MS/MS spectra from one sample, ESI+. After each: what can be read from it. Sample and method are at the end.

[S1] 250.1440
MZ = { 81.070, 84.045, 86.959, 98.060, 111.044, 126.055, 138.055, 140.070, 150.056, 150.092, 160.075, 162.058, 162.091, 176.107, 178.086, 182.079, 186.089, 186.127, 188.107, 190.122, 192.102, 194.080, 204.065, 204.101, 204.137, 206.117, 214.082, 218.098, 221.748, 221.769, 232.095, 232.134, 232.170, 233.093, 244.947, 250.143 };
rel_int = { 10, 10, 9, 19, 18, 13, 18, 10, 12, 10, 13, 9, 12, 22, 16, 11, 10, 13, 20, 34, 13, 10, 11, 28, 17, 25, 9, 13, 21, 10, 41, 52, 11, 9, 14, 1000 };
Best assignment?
The ion is C14H20NO3+. A better scan would help confirm this. Observed at 63 s.

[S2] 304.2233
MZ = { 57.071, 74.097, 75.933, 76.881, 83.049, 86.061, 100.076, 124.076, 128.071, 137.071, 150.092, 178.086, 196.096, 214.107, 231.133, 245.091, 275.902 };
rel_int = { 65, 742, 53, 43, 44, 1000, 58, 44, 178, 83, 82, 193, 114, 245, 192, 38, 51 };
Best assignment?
Fragments with one fitting formula: 128.071 C6H10NO2+, 100.076 C5H10NO+, 86.061 C4H8NO+, 74.097 C4H12N+. Tentative formulas, best first: C14H30N3O4+ (55% of fragment height). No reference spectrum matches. Observed at 75 s.

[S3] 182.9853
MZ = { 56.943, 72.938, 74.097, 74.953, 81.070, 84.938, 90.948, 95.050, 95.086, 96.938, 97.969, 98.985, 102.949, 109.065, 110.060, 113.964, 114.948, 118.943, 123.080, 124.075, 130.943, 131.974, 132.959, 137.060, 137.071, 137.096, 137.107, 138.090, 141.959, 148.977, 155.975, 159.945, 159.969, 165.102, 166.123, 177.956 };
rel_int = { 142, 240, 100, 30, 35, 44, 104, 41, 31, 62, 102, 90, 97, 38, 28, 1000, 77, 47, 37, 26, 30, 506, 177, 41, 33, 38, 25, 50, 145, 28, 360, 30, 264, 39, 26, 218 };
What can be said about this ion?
Reads as inorganic or metal-containing ion. Observed at 76 s.

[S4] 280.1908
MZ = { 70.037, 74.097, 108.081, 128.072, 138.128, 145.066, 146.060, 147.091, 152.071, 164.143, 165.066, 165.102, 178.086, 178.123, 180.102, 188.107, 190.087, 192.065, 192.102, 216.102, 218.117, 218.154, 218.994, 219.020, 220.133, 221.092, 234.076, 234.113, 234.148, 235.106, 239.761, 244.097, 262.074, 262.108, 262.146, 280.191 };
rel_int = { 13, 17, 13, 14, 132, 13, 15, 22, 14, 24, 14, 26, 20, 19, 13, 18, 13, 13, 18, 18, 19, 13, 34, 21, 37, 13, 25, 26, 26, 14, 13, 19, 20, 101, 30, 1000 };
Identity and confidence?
Best ion formula, uncertain: C16H26NO3+. Observed at 79 s.

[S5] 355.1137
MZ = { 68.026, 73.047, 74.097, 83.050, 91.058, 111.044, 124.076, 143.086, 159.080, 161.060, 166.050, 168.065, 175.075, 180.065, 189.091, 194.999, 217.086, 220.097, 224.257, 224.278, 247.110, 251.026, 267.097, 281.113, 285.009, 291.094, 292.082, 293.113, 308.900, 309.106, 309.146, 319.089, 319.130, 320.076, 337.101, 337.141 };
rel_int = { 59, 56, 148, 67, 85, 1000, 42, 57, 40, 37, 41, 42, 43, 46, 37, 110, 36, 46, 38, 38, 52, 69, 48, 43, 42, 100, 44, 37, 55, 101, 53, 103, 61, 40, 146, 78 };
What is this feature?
Fragments with one fitting formula: 143.086 C11H11+, 111.044 C6H7O2+, 83.050 C5H7O+, 74.097 C4H12N+. No formula scored well. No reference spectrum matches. Observed at 79 s.

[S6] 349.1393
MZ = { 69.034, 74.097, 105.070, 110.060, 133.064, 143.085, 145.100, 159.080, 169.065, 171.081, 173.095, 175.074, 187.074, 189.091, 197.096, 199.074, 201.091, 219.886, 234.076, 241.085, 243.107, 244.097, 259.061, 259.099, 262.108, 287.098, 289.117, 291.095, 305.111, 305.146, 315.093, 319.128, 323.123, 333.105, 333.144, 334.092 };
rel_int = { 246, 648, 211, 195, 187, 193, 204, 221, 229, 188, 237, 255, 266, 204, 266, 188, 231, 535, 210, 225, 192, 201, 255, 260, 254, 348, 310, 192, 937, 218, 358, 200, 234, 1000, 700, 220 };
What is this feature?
Best ion formula, uncertain: C17H21N2O6+. A better scan would help confirm this. Observed at 91 s.

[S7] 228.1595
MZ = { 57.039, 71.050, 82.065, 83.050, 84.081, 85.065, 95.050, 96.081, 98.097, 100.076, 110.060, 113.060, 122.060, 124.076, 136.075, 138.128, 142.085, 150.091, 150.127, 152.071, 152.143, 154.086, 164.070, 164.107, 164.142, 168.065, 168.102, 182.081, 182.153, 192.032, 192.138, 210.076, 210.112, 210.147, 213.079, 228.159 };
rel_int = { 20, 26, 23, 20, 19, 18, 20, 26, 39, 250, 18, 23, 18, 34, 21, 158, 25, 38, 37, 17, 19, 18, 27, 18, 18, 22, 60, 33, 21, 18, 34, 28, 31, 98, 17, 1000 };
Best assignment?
Likely formula C12H21NO3 ([M+H]+, ion C12H22NO3+). Observed at 94 s.
Assigned peaks: 228.159 C12H22NO3+ precursor; 182.153 C11H20NO+; 168.102 C9H14NO2+; 164.107 C10H14NO+; 154.086 C8H12NO2+; 152.143 C10H18N+; 150.091 C9H12NO+; 138.128 C9H16N+; 124.076 C7H10NO+; 122.060 C7H8NO+; 113.060 C6H9O2+; 110.060 C6H8NO+; 100.076 C5H10NO+; 98.097 C6H12N+; 96.081 C6H10N+; 95.050 C6H7O+; 85.065 C5H9O+; 84.081 C5H10N+; 83.050 C5H7O+; 82.065 C5H8N+; 71.050 C4H7O+

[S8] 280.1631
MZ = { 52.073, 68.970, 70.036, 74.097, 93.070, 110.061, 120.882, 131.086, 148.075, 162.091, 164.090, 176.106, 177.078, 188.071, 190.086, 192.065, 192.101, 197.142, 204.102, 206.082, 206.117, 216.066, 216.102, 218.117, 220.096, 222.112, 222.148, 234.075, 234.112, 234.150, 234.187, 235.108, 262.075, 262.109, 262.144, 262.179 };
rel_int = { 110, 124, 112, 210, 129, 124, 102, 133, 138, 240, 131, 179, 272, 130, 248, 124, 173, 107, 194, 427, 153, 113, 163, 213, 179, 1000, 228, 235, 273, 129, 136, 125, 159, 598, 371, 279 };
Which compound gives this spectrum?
Fragments with one fitting formula: 110.061 C6H8NO+, 93.070 C7H9+, 74.097 C4H12N+. No formula scored well. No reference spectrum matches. Observed at 100 s.

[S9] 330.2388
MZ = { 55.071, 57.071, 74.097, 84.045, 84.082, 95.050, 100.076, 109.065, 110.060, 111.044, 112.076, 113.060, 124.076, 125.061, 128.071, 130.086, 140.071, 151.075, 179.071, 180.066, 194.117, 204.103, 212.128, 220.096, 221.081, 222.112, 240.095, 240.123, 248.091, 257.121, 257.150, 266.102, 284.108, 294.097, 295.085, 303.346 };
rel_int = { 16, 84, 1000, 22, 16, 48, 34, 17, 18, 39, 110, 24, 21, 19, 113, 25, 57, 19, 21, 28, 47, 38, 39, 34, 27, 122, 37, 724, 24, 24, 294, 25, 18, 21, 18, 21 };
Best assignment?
The ion is C16H32N3O4+. A better scan would help confirm this. Observed at 101 s.
Assigned peaks: 257.150 C12H21N2O4+; 140.071 C7H10NO2+; 128.071 C6H10NO2+; 112.076 C6H10NO+; 95.050 C6H7O+; 74.097 C4H12N+; 57.071 C4H9+

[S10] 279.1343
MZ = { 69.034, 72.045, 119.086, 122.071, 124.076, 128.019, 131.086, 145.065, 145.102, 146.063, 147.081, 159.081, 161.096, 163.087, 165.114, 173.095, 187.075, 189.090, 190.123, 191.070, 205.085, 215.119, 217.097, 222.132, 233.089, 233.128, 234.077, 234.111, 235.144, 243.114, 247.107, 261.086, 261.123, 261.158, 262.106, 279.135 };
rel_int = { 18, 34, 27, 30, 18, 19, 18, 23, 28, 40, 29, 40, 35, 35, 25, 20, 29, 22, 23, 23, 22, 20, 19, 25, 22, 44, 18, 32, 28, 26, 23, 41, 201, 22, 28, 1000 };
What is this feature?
Likely formula C14H18N2O4 ([M+H]+, ion C14H19N2O4+). A better scan would help confirm this. Observed at 101 s.
Assigned peaks: 279.135 C14H19N2O4+ precursor; 261.123 C14H17N2O3+; 243.114 C14H15N2O2+; 235.144 C13H19N2O2+; 234.077 C12H12NO4+; 233.128 C13H17N2O2+; 217.097 C12H13N2O2+; 215.119 C13H15N2O+; 191.070 C11H11O3+; 190.123 C12H16NO+; 187.075 C12H11O2+; 163.087 C9H11N2O+; 161.096 C11H13O+; 159.081 C11H11O+; 147.081 C10H11O+; 145.102 C11H13+; 145.065 C10H9O+; 131.086 C10H11+; 124.076 C7H10NO+; 119.086 C9H11+; 72.045 C3H6NO+; 69.034 C4H5O+

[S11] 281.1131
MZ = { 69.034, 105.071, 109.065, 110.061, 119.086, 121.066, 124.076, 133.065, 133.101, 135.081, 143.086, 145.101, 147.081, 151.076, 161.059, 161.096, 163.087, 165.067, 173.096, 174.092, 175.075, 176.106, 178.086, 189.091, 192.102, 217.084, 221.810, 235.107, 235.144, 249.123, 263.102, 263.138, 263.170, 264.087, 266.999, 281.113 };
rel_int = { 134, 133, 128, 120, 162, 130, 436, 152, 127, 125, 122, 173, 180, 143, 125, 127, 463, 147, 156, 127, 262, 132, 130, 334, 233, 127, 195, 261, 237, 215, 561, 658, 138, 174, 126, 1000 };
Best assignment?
The ion is C13H17N2O5+. A better scan would help confirm this. Observed at 113 s.
Assigned peaks: 281.113 C13H17N2O5+ precursor; 264.087 C13H14NO5+; 192.102 C11H14NO2+; 189.091 C12H13O2+; 178.086 C10H12NO2+; 175.075 C11H11O2+; 174.092 C11H12NO+; 173.096 C12H13O+; 165.067 C8H9N2O2+; 163.087 C9H11N2O+; 161.096 C11H13O+; 151.076 C9H11O2+; 147.081 C10H11O+; 145.101 C11H13+; 143.086 C11H11+; 135.081 C9H11O+; 133.101 C10H13+; 133.065 C9H9O+; 124.076 C7H10NO+; 121.066 C8H9O+; 119.086 C9H11+; 110.061 C6H8NO+; 109.065 C7H9O+; 105.071 C8H9+; 69.034 C4H5O+

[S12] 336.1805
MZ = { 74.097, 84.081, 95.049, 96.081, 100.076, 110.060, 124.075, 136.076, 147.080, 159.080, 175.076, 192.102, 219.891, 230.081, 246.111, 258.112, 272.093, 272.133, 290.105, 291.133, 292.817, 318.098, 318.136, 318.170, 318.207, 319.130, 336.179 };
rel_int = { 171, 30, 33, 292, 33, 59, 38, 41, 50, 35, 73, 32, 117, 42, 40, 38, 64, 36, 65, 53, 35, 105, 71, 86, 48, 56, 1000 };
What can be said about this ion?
Mass differences fit H2O to 318.170. Fragments with one fitting formula: 136.076 C8H10NO+, 110.060 C6H8NO+, 100.076 C5H10NO+, 96.081 C6H10N+, 95.049 C6H7O+, 84.081 C5H10N+, 74.097 C4H12N+. No formula scored well. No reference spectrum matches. Observed at 115 s.

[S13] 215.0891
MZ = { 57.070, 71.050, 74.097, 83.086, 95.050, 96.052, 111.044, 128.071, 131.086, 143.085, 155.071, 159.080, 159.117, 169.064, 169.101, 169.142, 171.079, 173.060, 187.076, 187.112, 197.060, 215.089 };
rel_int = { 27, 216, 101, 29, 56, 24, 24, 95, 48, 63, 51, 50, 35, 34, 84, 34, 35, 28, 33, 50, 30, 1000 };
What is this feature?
The ion is C8H16NaO5+. This ion alone may not settle the call. Observed at 117 s.

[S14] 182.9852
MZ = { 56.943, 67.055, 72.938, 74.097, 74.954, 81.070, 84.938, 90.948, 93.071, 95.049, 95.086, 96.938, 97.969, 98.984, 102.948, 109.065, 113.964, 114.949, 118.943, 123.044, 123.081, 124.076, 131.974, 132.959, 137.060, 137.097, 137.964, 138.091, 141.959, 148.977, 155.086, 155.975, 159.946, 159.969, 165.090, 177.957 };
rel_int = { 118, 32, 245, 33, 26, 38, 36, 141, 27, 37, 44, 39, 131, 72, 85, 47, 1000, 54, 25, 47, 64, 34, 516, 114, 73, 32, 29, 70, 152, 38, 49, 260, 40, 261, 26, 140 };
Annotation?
Likely iron adduct ion: FeC5H7N2O2+. Observed at 117 s.

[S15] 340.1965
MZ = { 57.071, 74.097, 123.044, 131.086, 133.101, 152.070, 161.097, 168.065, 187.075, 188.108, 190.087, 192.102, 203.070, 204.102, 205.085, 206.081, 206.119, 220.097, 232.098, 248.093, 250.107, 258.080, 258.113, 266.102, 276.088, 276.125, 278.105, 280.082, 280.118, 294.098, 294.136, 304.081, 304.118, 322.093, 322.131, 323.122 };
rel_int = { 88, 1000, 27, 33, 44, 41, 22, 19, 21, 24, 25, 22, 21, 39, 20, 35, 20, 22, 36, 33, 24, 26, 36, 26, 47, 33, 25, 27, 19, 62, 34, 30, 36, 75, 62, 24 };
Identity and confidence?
Fragments with one fitting formula: 74.097 C4H12N+. Tentative formulas, best first: C14H30NO8+ (32% of fragment height). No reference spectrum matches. Observed at 118 s.

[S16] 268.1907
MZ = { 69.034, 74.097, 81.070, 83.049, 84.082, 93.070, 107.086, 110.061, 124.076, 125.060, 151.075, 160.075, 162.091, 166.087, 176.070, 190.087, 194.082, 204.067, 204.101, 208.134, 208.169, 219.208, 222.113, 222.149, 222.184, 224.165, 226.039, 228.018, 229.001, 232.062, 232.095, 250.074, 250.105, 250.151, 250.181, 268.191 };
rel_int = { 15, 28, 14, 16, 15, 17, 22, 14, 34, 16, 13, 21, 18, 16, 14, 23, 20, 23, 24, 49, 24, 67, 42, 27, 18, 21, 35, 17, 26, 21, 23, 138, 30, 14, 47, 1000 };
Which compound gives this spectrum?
Likely formula C15H25NO3 ([M+H]+, ion C15H26NO3+). Observed at 120 s.

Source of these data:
Source given for the study: environmental samples
Mass spectrometer: Q Exactive
Preparation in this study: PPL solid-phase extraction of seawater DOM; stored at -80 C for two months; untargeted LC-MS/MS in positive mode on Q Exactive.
Method: LC-MS/MS positive mode, Q Exactive
Setting: shipboard incubation experiment
Material: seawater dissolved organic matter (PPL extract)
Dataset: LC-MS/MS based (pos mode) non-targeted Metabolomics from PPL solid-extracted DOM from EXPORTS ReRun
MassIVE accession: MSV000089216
